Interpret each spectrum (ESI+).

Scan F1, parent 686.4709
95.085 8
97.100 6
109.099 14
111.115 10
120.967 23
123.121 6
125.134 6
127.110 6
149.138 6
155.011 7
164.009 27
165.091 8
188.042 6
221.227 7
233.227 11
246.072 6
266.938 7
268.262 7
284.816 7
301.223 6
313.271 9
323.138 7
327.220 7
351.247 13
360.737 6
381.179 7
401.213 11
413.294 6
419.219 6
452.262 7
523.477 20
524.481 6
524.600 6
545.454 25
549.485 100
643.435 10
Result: Mass differences fit C2H8NO4P to 545.454. Fragments with one fitting formula: 149.138 C5H17N4O+, 125.134 C9H17+, 97.100 C7H13+. Formula candidates: C37H69NO8P+ (89% of fragment height); C35H70NNaO8P+ (89% of fragment height). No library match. Retention 652 s.

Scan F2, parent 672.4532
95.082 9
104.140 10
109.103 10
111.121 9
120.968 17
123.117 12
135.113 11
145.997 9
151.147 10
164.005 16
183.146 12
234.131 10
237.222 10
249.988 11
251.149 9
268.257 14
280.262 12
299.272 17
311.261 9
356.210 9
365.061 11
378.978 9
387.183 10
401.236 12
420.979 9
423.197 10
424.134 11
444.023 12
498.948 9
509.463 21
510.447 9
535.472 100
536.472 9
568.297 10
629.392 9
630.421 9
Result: Tentatively the lipid PE 29:0 (C34H68NO8P, [M+Na]+). Another ion of the same compound would help confirm this. Retention 216 s.
Assigned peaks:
109.103: C8H13+
120.968: C2H2O4P+
123.117: C9H15+
145.997: C2H6NNaO3P+
234.131: C10H20NO5+
535.472: C32H64NaO4+
536.472: C33H62NO4+

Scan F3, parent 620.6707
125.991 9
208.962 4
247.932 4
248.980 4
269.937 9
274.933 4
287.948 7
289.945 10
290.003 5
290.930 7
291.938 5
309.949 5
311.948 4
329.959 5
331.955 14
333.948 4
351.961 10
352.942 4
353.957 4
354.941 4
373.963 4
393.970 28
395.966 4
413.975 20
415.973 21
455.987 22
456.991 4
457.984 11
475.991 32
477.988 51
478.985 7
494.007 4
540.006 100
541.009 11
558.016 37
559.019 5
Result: Reads as inorganic or metal-containing ion. Retention 218 s.

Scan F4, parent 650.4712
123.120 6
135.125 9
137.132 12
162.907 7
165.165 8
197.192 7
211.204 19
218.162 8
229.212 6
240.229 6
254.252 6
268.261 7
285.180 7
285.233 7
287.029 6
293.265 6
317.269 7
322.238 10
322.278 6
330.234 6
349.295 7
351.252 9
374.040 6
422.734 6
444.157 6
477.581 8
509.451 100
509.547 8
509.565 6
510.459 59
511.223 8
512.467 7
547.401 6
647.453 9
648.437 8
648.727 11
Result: Likely formula C34H68NO8P ([M+H]+, ion C34H69NO8P+). Likely class: Glycerophospholipids. Retention 416 s.
Assigned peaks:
137.132: C10H17+
165.165: C12H21+
197.192: C13H25O+
211.204: C14H27O+
268.261: C17H34NO+
317.269: C18H37O4+
322.238: C19H32NO3+
349.295: C19H41O5+
351.252: C21H35O4+
512.467: C31H62NO4+

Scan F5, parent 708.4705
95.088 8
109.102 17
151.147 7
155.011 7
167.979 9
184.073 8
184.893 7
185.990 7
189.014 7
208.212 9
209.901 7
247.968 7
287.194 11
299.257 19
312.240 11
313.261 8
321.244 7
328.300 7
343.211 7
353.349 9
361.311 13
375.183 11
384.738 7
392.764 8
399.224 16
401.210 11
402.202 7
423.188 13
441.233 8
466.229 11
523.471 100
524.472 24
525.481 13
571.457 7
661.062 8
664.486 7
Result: Fragments with one fitting formula: 109.102 C8H13+. No confident formula. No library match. Retention 420 s.

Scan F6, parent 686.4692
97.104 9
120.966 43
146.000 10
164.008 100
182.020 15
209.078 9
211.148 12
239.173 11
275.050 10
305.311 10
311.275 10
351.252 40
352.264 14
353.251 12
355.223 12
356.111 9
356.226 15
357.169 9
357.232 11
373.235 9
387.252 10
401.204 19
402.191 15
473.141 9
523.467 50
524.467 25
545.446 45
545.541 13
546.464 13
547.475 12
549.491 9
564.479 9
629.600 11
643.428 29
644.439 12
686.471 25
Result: Probably PE 30:0, C35H70NO8P, as [M+Na]+. Retention 410 s.
Assigned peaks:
146.000: C4H5NO3P+
164.008: C2H8NNaO4P+
209.078: C9H14NaO4+
311.275: C23H35+
387.252: C17H40O7P+
401.204: C18H35NaO6P+
546.464: C31H65NO4P+
547.475: C33H64NaO4+
549.491: C33H66NaO4+
643.428: C33H65NaO8P+
686.471: C35H70NNaO8P+ precursor

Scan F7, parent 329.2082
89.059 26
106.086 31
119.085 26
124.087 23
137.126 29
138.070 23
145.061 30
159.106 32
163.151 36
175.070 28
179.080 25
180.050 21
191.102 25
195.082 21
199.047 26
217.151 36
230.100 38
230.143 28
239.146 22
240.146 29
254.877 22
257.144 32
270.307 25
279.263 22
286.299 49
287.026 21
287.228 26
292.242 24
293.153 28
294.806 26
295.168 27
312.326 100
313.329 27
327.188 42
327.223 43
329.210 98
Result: Fragments with one fitting formula: 106.086 C4H12NO2+, 89.059 C4H9O2+. No confident formula. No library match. Retention 143 s.

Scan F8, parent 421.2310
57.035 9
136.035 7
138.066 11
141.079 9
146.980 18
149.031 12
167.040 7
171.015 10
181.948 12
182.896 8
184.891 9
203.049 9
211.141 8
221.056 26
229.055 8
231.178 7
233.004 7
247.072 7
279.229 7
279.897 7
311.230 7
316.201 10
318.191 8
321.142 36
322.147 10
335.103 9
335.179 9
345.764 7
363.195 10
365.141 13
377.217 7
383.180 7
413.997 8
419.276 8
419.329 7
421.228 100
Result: [M+Na]+ of C18H39O7P; best candidate, uncertain: Tri(butoxyethyl)phosphate, CCCCOCCOP(=O)(OCCOCCCC)OCCOCCCC. Retention 390 s.

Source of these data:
Instrument: maXis
Run type: blank
Title: Cave Bacteria Metabolic Profiling
MassIVE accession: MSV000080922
